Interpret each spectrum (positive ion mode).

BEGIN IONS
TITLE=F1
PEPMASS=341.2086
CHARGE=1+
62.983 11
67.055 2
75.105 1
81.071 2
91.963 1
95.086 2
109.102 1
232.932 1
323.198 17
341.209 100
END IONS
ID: Tentative composition C20H30NaO3+. This spectrum alone may not be enough to confirm it. RT 4.5 min.
Assigned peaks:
- 81.071 C6H9+
- 95.086 C7H11+
- 109.102 C8H13+
- 323.198 C20H28NaO2+
- 341.209 C20H30NaO3+ precursor

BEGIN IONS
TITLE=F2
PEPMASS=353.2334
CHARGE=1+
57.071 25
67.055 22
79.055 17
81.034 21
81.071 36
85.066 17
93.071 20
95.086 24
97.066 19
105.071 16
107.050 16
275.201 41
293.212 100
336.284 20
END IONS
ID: Tentative composition C20H33O5+. RT 4.4 min.
Assigned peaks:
- 57.071 C4H9+
- 67.055 C5H7+
- 79.055 C6H7+
- 81.034 C5H5O+
- 81.071 C6H9+
- 85.066 C5H9O+
- 93.071 C7H9+
- 95.086 C7H11+
- 97.066 C6H9O+
- 105.071 C8H9+
- 107.050 C7H7O+
- 275.201 C18H27O2+
- 293.212 C18H29O3+

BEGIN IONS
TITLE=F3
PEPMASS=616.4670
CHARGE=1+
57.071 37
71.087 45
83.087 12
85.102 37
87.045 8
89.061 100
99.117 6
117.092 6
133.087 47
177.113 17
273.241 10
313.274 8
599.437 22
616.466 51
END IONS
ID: Low-mass fragments fit 133.087 C6H13O3+, 117.092 C6H13O2+, 99.117 C7H15+. Formula: undetermined. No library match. RT 4.4 min.

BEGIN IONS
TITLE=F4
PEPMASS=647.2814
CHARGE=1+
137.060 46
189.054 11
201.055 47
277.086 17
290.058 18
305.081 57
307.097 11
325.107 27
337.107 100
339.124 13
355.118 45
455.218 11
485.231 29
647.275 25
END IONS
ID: Tentative composition C32H43N2O12+. RT 1.7 min.
Assigned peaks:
- 137.060 C8H9O2+
- 189.054 C11H9O3+
- 201.055 C12H9O3+
- 277.086 C18H13O3+
- 290.058 C18H10O4+•
- 305.081 C19H13O4+
- 307.097 C19H15O4+
- 325.107 C19H17O5+
- 337.107 C20H17O5+
- 339.124 C20H19O5+
- 355.118 C20H19O6+
- 455.218 C25H31N2O6+
- 485.231 C26H33N2O7+
- 647.275 C32H43N2O12+ precursor

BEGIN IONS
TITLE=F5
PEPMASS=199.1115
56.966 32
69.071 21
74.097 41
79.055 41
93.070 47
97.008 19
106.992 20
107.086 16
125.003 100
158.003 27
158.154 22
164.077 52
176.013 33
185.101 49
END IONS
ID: Low-mass fragments fit 107.086 C8H11+, 93.070 C7H9+, 79.055 C6H7+, 74.097 C4H12N+, 69.071 C5H9+. Formula: undetermined. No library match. RT 4.1 min.

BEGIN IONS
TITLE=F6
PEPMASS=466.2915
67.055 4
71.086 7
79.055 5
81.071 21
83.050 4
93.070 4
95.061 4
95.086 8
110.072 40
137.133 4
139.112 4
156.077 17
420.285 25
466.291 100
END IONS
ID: Tentative composition C24H40N3O6+. RT 2.3 min.
Assigned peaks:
- 67.055 C5H7+
- 71.086 C5H11+
- 79.055 C6H7+
- 81.071 C6H9+
- 83.050 C5H7O+
- 93.070 C7H9+
- 95.061 C5H7N2+
- 95.086 C7H11+
- 110.072 C5H8N3+
- 137.133 C10H17+
- 139.112 C9H15O+
- 156.077 C6H10N3O2+
- 420.285 C23H38N3O4+
- 466.291 C24H40N3O6+ precursor

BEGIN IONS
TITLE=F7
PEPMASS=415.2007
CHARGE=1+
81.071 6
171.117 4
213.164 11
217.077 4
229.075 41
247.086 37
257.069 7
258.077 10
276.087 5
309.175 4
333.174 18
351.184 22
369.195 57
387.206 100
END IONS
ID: Neutral losses: CO to 387.206, CH2O2 to 369.195. Low-mass fragments fit 81.071 C6H9+. Ranked ion formulas (unconfirmed): C18H31N4O5S+, score 0.21. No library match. RT 3.0 min.

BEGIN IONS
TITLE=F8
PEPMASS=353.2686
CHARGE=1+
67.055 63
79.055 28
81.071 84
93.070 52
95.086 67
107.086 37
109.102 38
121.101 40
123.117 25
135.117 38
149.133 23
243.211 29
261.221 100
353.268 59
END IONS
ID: A weak lead: MG 18:3, C21H36O4, [M+H]+. RT 5.2 min.
Assigned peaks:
- 67.055 C5H7+
- 79.055 C6H7+
- 81.071 C6H9+
- 93.070 C7H9+
- 95.086 C7H11+
- 107.086 C8H11+
- 109.102 C8H13+
- 121.101 C9H13+
- 123.117 C9H15+
- 135.117 C10H15+
- 149.133 C11H17+
- 243.211 C18H27+
- 261.221 C18H29O+
- 353.268 C21H37O4+ precursor

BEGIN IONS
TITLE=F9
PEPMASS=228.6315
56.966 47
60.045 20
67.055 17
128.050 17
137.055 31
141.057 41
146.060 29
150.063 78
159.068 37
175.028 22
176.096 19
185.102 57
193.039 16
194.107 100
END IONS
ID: Formula: undetermined. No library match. RT 4.8 min.

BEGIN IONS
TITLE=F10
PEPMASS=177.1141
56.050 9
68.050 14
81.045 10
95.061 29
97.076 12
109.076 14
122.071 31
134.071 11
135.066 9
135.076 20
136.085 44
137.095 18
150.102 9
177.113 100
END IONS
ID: The ion is C9H13N4+. RT 7.3 min.
Assigned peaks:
- 56.050 C3H6N+
- 68.050 C4H6N+
- 81.045 C4H5N2+
- 95.061 C5H7N2+
- 97.076 C5H9N2+
- 109.076 C6H9N2+
- 122.071 C6H8N3+
- 134.071 C7H8N3+
- 135.066 C6H7N4+
- 137.095 C7H11N3+•
- 150.102 C8H12N3+
- 177.113 C9H13N4+ precursor

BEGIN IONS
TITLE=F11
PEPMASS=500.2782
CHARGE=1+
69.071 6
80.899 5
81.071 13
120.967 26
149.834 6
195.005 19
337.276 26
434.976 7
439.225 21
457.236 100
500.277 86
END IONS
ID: Tentative composition C30H39NNaO4+. Another ion of the same compound would help confirm this. RT 4.5 min.
Assigned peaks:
- 81.071 C6H9+
- 439.225 C28H32NaO3+
- 457.236 C28H34NaO4+
- 500.277 C30H39NNaO4+ precursor

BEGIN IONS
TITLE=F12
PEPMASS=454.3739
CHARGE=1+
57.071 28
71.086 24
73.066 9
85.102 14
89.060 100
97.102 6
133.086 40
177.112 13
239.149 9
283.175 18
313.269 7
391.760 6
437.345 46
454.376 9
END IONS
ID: [M+NH4]+ of C23H48O7; a weak lead is CCCCCCCCCCCOCCOCCOCCOCCOCCOCCO or something close to it. RT 5.0 min.
Structure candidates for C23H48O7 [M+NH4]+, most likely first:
- 0.66 CCCCCCCCCCCOCCOCCOCCOCCOCCOCCO
- 0.34 other
Assigned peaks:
- 57.071 C4H9+
- 71.086 C5H11+
- 73.066 C4H9O+
- 85.102 C6H13+
- 89.060 C4H9O2+
- 97.102 C7H13+
- 133.086 C6H13O3+
- 177.112 C8H17O4+
- 239.149 C10H23O6+
- 283.175 C12H27O7+
- 454.376 C23H52NO7+ precursor

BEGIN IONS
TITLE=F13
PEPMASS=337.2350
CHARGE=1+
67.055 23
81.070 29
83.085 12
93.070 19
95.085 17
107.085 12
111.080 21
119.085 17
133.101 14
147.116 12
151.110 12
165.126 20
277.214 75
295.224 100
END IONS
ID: Tentative composition C18H34NaO4+. This spectrum alone may not be enough to confirm it. RT 3.3 min.
Assigned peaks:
- 67.055 C5H7+
- 81.070 C6H9+
- 83.085 C6H11+
- 93.070 C7H9+
- 95.085 C7H11+
- 107.085 C8H11+
- 111.080 C7H11O+
- 119.085 C9H11+
- 133.101 C10H13+
- 151.110 C8H16NaO+
- 165.126 C9H18NaO+
- 277.214 C16H30NaO2+
- 295.224 C16H32NaO3+

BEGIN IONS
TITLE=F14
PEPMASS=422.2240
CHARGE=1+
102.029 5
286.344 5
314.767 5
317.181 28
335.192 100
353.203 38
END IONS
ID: Formula: undetermined. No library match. RT 4.5 min.

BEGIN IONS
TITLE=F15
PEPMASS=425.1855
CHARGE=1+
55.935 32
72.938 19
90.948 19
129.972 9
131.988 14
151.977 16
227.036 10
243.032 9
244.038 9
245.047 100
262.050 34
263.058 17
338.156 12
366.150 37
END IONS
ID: Probably not a sample metabolite as such: iron adduct ion, FeC17H38N2O4Cl+. RT 3.0 min.

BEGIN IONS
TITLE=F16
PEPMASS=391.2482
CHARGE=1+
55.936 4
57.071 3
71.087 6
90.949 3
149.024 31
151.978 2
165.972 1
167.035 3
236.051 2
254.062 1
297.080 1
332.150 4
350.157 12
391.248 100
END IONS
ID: Tentative composition C23H35O5+. RT 4.5 min.
Assigned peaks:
- 149.024 C8H5O3+
- 167.035 C8H7O4+
- 391.248 C23H35O5+ precursor

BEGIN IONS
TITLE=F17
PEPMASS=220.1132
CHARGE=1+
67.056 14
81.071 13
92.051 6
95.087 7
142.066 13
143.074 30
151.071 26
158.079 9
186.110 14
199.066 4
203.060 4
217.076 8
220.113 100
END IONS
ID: Neutral losses: C6H6 to 142.066. Low-mass fragments fit 142.066 C10H8N+. Formula: undetermined. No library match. RT 4.5 min.

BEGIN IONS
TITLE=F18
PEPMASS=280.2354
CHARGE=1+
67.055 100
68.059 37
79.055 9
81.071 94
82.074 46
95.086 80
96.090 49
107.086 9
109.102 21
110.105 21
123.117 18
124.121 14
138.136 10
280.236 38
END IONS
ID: The ion is C18H31O2+. The selected precursor is its M+1 isotope peak. RT 4.5 min.

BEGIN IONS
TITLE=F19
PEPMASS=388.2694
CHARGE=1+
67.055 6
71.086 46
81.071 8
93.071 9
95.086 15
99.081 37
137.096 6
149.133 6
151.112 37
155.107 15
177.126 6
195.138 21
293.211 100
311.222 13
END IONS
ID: Tentative composition C20H38NO6+. RT 4.0 min.
Assigned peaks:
- 67.055 C5H7+
- 71.086 C5H11+
- 81.071 C6H9+
- 93.071 C7H9+
- 95.086 C7H11+
- 99.081 C6H11O+
- 137.096 C9H13O+
- 149.133 C11H17+
- 151.112 C10H15O+
- 155.107 C9H15O2+
- 195.138 C12H19O2+
- 293.211 C18H29O3+
- 311.222 C18H31O4+

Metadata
Species: Solanum tuberosum
Acquired on: Orbitrap
Run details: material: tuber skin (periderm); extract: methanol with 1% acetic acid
